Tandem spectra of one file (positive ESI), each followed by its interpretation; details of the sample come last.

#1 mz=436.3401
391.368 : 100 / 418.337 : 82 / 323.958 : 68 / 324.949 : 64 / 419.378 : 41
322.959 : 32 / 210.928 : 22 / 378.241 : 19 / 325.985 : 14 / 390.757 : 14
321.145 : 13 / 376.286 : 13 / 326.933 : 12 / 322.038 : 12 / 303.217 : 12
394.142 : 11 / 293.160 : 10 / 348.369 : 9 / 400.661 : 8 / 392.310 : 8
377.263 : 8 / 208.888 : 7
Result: Ion formula probably C26H46NO4+. Much of the strong signal is not assigned to this ion. tR 4676 s.

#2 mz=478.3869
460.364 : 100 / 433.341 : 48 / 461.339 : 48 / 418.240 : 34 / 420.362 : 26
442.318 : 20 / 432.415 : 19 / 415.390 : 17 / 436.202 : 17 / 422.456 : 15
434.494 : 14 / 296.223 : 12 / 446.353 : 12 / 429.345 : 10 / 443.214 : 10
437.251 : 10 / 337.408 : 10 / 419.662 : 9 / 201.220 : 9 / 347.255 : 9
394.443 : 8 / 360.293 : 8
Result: Ion formula probably C29H52NO4+. This scan alone may not settle the call. tR 4662 s.

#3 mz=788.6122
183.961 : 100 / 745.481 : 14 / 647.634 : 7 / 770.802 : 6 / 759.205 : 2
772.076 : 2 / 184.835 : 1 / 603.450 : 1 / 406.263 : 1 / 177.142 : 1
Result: Ion formula probably C44H87NO8P+. Much of the strong signal is not assigned to this ion. tR 4637 s.

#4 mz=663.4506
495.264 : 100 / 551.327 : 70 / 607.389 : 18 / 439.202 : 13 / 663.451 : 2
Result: Likely Tris(2,4-di-tert-butylphenyl)phosphate, CC(C)(C)c1ccc(OP(=O)(Oc2ccc(C(C)(C)C)cc2C(C)(C)C)Oc2ccc(C(C)(C)C)cc2C(C)(C)C)c(C(C)(C)C)c1 (C42H63O4P, [M+H]+). tR 4651 s.
Candidates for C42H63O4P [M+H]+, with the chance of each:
- Tris(2,4-di-tert-butylphenyl)phosphate, CC(C)(C)c1ccc(OP(=O)(Oc2ccc(C(C)(C)C)cc2C(C)(C)C)Oc2ccc(C(C)(C)C)cc2C(C)(C)C)c(C(C)(C)C)c1 (80%)
- tris(3,5-ditert-butylphenyl) phosphate, CC(C)(C)c1cc(OP(=O)(Oc2cc(C(C)(C)C)cc(C(C)(C)C)c2)Oc2cc(C(C)(C)C)cc(C(C)(C)C)c2)cc(C(C)(C)C)c1 (4%)
- not listed (16%)

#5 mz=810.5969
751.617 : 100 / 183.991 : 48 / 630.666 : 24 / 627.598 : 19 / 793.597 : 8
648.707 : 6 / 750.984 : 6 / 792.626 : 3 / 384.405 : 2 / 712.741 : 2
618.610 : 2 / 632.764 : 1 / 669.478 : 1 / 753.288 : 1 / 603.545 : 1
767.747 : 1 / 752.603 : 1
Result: Ion formula probably C46H85NO8P+. Much of the strong signal is not assigned to this ion. tR 4656 s.

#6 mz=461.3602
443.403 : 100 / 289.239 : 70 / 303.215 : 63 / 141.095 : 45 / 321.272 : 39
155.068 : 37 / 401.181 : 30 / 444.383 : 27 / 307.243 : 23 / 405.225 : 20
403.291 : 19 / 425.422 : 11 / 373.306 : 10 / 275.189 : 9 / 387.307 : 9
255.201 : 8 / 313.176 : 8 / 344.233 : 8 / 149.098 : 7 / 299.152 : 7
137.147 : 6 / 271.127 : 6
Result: Ion formula C29H49O4+; adduct and structure open. This scan alone may not settle the call. Much of the strong signal is not assigned to this ion. tR 4639 s.

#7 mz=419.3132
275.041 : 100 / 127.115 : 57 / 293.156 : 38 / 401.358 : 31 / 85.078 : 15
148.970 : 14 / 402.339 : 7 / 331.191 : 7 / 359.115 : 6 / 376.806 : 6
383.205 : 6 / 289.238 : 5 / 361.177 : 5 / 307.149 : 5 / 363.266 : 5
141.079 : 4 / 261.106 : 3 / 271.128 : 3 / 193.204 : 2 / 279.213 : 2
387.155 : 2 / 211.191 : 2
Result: Ion formula probably C26H43O4+. Much of the strong signal is not assigned to this ion. tR 4700 s.

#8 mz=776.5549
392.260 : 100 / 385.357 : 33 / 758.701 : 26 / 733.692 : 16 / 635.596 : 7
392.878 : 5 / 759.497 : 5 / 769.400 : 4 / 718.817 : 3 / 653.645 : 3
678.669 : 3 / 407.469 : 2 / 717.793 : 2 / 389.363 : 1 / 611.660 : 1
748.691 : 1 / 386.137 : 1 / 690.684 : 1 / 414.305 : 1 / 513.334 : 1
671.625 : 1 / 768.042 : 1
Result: Tentatively the lipid PE 40:5 (C45H80NO8P, [M+H-H2O]+). tR 4695 s.

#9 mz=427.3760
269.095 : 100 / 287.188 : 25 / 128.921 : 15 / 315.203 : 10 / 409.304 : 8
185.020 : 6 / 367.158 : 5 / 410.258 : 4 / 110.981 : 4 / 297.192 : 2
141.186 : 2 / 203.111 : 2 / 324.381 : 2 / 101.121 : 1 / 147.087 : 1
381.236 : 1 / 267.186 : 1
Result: Ion formula C26H51O4+; adduct and structure open. This scan alone may not settle the call. Much of the strong signal is not assigned to this ion. tR 4665 s.

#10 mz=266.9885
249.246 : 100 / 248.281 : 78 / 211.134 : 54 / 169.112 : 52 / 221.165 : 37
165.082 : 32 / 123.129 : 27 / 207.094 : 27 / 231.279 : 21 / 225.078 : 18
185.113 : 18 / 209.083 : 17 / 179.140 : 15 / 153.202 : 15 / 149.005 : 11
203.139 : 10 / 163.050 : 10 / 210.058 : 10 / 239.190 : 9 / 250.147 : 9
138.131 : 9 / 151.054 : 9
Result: Likely inorganic or metal-containing ion. This scan alone may not settle the call. tR 4659 s.

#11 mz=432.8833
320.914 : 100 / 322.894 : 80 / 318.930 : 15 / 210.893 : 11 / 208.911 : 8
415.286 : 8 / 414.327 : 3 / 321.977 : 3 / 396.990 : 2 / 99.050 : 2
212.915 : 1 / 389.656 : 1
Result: Likely inorganic or metal-containing ion. This scan alone may not settle the call. tR 4655 s.

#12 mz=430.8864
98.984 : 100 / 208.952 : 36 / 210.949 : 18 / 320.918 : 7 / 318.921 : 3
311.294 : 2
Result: Likely inorganic or metal-containing ion. tR 4686 s.

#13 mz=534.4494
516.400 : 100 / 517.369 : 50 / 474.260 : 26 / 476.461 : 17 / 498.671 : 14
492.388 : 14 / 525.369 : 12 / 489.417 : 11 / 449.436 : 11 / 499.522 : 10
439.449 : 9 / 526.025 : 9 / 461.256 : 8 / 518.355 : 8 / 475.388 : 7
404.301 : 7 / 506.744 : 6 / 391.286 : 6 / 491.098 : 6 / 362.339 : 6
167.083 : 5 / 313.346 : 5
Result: Ion formula probably C33H60NO4+. This scan alone may not settle the call. Much of the strong signal is not assigned to this ion. tR 4699 s.

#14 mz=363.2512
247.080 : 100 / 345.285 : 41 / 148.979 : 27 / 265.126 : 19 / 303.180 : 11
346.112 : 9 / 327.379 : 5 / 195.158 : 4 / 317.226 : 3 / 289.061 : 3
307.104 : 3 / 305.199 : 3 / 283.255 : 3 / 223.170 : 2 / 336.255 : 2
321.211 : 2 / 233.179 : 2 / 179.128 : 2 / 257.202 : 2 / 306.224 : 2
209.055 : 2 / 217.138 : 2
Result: Ion formula C22H35O4+; adduct and structure open. This scan alone may not settle the call. Much of the strong signal is not assigned to this ion. tR 4667 s.

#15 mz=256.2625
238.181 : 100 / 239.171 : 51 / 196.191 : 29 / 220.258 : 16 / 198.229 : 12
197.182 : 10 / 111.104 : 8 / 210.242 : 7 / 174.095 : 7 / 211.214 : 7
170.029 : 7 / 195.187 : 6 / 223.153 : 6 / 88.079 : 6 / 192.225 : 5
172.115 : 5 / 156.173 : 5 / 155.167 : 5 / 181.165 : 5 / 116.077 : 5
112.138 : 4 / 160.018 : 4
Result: Ion formula probably C16H34NO+. tR 4686 s.

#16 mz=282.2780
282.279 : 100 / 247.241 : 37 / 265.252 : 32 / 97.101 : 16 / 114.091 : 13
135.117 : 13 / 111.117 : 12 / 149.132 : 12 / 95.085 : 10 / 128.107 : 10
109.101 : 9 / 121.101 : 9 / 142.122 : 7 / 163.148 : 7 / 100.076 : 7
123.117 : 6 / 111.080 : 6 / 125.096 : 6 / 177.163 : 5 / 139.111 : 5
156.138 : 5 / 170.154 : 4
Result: Tentatively the lipid FA 18:1 amide (C18H35NO, [M+H]+). tR 4644 s.

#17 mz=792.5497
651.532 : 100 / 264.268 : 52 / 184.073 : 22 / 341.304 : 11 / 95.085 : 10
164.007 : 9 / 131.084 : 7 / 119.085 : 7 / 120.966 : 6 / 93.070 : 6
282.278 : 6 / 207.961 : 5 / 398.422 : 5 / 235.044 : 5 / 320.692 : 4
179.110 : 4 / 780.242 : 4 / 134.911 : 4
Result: Ion formula C45H79NO8P+; adduct and structure open. tR 4635 s.

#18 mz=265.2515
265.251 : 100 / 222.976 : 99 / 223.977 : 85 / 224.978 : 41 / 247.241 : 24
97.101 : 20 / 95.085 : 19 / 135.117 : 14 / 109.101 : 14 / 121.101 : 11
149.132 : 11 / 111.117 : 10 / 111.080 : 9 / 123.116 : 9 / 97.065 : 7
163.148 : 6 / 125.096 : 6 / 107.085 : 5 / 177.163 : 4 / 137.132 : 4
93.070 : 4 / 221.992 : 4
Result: Ion formula C18H33O+; adduct and structure open. tR 4656 s.

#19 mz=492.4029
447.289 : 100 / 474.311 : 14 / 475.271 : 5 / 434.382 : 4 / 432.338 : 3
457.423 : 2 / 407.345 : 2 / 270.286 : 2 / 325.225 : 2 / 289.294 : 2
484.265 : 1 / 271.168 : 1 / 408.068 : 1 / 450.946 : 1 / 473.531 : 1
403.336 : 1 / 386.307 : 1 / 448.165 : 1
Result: Ion formula probably C30H54NO4+. This scan alone may not settle the call. Much of the strong signal is not assigned to this ion. tR 4689 s.

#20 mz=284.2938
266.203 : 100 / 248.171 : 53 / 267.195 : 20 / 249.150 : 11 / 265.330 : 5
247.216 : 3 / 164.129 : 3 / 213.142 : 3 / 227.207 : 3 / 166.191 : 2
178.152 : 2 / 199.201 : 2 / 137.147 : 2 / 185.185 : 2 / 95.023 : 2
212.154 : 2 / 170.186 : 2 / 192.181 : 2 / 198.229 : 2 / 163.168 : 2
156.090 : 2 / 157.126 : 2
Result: Ion formula probably C18H38NO+. Much of the strong signal is not assigned to this ion. tR 4678 s.

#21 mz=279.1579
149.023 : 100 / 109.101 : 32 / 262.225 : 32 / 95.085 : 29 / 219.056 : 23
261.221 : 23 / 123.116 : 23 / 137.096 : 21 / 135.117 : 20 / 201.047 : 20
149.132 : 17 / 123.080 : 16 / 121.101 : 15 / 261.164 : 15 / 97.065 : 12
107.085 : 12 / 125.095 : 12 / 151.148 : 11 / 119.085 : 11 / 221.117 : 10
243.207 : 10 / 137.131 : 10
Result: Ion C16H23O4+, likely [M+H]+ of C16H22O4; structure open. tR 4673 s.
Candidates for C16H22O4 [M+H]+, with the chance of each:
- Dibutyl phthalate, CCCCOC(=O)c1ccccc1C(=O)OCCCC (20%)
- Diisobutyl phthalate, CC(C)COC(=O)c1ccccc1C(=O)OCC(C)C (10%)
- Di-tert-butyl phthalate, CC(C)(C)OC(=O)c1ccccc1C(=O)OC(C)(C)C (5%)
- di-sec-butyl phthalate, CCC(C)OC(=O)c1ccccc1C(=O)OC(C)CC (4%)
- MEHP, CCCCC(CC)COC(=O)c1ccccc1C(=O)O (4%)
- not listed (57%)

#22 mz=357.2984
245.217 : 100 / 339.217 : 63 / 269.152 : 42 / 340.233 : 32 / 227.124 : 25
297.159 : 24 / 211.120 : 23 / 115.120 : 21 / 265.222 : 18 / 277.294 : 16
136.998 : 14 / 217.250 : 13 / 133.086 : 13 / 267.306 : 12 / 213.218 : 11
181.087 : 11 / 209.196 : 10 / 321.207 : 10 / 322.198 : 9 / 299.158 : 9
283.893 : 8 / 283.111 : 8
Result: Ion formula probably C21H41O4+. This scan alone may not settle the call. Much of the strong signal is not assigned to this ion. tR 4691 s.

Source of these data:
Sample origin: Mus musculus
Acquired on: LTQ Orbitrap Velos
Preparation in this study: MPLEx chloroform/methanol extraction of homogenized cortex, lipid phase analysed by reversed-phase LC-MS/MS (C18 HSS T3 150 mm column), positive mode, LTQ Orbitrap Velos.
Run details: time: 1 days; material: brain cortex; strain: C57BL/6J; treatment: West Nile virus E218A mutant; extract: MPLEx chloroform/methanol, lipid phase; method: LC-MS/MS lipidomics, positive mode, C18 150 mm
Data set: Mouse cortex lipidome response to West Nile Virus
Repository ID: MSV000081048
